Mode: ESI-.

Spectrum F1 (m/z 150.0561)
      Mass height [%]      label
    56.066          2
    71.012          2
    92.929          5
   103.920         10
   107.038         11 C6H5NO-•
   108.046        100 C6H6NO- loss of C2H2O
   150.056          8 C8H8NO2- (precursor)
Call: [M-H]- of C8H9NO2; best candidate, uncertain: 2-Acetamidophenol, CC(=O)Nc1ccccc1O. Estimated probability 0.52. tR 66 s. Energy setting: 57.
Ranked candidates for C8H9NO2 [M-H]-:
- 2-Acetamidophenol, CC(=O)Nc1ccccc1O, p=0.52
- not listed, p=0.48

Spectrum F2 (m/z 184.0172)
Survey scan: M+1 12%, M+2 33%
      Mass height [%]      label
    54.984          2
    57.976          6
    58.929          2
   100.070          3
   137.905         41
   141.001          3
   141.091          3
   142.007        100 C6H5ClNO- loss of C2H2O
   184.019         17 C8H7ClNO2- (precursor)
Call: Tentative composition C8H7ClNO2-. Estimated probability 0.51. tR 66 s. Energy setting: 57.
Ranked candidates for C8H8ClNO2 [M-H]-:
- 2-acetamido-4-chlorophenol, CC(=O)Nc1cc(Cl)ccc1O, p=0.20
- N-(4-Chloro-2-hydroxyphenyl)acetamide, CC(=O)Nc1ccc(Cl)cc1O, p=0.05
- not listed, p=0.75

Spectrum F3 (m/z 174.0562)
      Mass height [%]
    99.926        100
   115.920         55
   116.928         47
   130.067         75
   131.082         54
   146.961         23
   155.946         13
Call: C10H8NO2-; most likely C10H9NO2 as [M-H]-. No structure assigned. Much of the strong signal is not assigned to this ion. The spectrum may be mixed. tR 77 s. Energy setting: 57.

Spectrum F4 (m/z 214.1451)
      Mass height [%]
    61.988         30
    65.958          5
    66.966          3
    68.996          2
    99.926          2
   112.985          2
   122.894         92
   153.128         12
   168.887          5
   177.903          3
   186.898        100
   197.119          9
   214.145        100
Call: Tentative composition C11H20NO3-. Much of the strong signal is not assigned to this ion. The spectrum may be mixed. tR 85 s. Energy setting: 57.

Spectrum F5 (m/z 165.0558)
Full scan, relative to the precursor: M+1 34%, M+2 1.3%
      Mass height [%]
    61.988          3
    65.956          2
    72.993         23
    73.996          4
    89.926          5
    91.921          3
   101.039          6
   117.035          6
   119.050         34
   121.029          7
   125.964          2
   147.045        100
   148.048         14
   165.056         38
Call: Losses from the precursor: H2O to 147.045, CH2O2 to 119.050. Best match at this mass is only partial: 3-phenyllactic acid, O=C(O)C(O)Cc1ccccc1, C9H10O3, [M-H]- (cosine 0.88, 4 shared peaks). tR 114 s. Energy setting: 57.

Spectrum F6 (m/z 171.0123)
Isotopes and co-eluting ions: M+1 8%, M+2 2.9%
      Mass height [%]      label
    61.988         11
    79.957         47
   107.050         16 C7H7O- loss of O2S
   124.891         50
   126.881          3
   171.012        100 C7H7O3S- (precursor)
Call: Ion formula C7H7O3S-; adduct and structure open. Estimated probability 1.00. tR 131 s. Energy setting: 57.

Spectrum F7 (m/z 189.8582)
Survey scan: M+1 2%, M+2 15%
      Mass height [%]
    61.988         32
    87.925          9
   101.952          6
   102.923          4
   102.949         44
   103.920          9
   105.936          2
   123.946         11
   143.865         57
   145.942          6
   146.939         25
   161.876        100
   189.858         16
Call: Reads as inorganic or metal-containing ion. Estimated probability 0.80. tR 154 s. Energy setting: 57.

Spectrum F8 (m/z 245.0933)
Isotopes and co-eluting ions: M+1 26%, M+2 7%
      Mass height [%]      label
    58.030          7  C2H4NO-
    61.988        100
    74.025         18 C2H4NO2-
    78.045          5
    84.067          6
    92.922          7
    98.025          8 C4H4NO2-
   116.035          6 C4H6NO3-
   116.051         10   C8H6N-
   198.905          9
   199.903         13
   203.083         24 C11H11N2O2- loss of C2H2O
   204.818          6
   245.093         42 C13H13N2O3- (precursor)
Call: Tentative composition C13H13N2O3-. This spectrum alone may not be enough to confirm it. Estimated probability 0.79. tR 159 s. Energy setting: 57.

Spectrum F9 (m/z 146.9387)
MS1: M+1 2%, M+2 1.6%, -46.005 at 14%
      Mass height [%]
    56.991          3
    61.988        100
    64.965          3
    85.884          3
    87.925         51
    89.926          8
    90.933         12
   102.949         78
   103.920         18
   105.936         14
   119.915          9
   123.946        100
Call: Reads as inorganic or metal-containing ion. Estimated probability 0.80. tR 164 s. Energy setting: 57.

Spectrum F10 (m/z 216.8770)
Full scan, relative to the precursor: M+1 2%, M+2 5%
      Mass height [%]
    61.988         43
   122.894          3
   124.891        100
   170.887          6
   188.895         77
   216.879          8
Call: Reads as inorganic or metal-containing ion. Estimated probability 0.80. tR 201 s. Energy setting: 57.

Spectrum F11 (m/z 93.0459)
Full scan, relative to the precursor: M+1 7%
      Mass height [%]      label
    53.819          2
    66.035          7 C4H4N- loss of HCN
    68.151          2
    93.046        100 C5H5N2- (precursor)
Call: Ion formula C5H5N2-; adduct and structure open. May be an in-source fragment. Estimated probability 0.98. tR 206 s. Energy setting: 57.

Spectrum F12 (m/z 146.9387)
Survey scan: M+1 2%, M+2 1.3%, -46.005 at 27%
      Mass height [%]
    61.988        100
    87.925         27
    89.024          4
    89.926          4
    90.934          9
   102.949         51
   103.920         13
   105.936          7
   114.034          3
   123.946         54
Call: Reads as inorganic or metal-containing ion. Estimated probability 0.80. tR 240 s. Energy setting: 57.

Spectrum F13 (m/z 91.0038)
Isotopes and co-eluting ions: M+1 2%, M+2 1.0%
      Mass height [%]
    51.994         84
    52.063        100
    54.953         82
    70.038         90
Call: Tentative composition C2H3O4-. Much of the strong signal is not assigned to this ion. tR 260 s. Energy setting: 57.

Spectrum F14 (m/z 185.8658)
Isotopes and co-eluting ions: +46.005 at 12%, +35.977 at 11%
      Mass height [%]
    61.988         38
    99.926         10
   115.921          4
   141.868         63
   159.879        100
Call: Reads as inorganic or metal-containing ion. Estimated probability 0.80. tR 278 s. Energy setting: 57.

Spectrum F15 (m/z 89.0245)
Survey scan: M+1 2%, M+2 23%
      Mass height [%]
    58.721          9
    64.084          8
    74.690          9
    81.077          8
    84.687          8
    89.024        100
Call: Tentative composition C3H5O3-. A better scan would help confirm this. tR 318 s. Energy setting: 57.

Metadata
Species named by the depositors: Eggerthella lenta
Mass spectrometer: Thermo Q Exactive HF hybrid Orbitrap
Sample metadata: time point: TP4; chromatography: HILIC; ACQUITY UPLC BEH Amide (150 x 2.1mm,1.7um); sample: HR_2243_TP4i_2; strain: 2243; material: Bacterial culture supernatant; time: 56
Project: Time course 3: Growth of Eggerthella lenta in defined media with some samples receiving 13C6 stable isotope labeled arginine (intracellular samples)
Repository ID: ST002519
